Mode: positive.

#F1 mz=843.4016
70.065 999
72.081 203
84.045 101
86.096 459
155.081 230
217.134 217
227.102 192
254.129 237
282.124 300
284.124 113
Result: By mass alone: 155.081 C7H11N2O2+, 86.096 C5H12N+, 84.045 C4H6NO+, 72.081 C4H10N+, 70.065 C4H8N+. Commonly read as 86.096 (leucine or isoleucine immonium), 70.065 (proline immonium), though other structures fit. It comes off at 195 s.

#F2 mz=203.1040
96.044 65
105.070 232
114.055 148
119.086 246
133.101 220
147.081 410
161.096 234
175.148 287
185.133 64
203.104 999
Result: Best ion formula, uncertain: C11H16NaO2+. The call may need more than this one scan. It comes off at 190 s.
Assigned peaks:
m/z 105.070 C8H9+ (loss of C3H7NaO2)
m/z 119.086 C9H11+ (loss of C2H5NaO2)
m/z 133.101 C10H13+ (loss of CH3NaO2)
m/z 147.081 C10H11O+ (loss of CH5NaO)
m/z 161.096 C11H13O+ (loss of H3NaO)
m/z 203.104 precursor

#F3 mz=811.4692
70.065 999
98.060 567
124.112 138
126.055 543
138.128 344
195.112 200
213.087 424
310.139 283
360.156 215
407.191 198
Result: Best ion formula, uncertain: C41H63N8O9+. It comes off at 184 s.
Assigned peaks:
m/z 70.065 C4H8N+
m/z 98.060 C5H8NO+
m/z 124.112 C8H14N+
m/z 126.055 C6H8NO2+
m/z 138.128 C9H16N+
m/z 195.112 C10H15N2O2+
m/z 213.087 C9H13N2O4+
m/z 310.139 C14H20N3O5+

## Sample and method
Source given for the study: environmental samples
Instrument: Q Exactive
Preparation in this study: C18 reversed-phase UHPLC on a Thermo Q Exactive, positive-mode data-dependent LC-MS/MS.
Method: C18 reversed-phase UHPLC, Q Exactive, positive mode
Data set: EMP 500 Metabolomics
MassIVE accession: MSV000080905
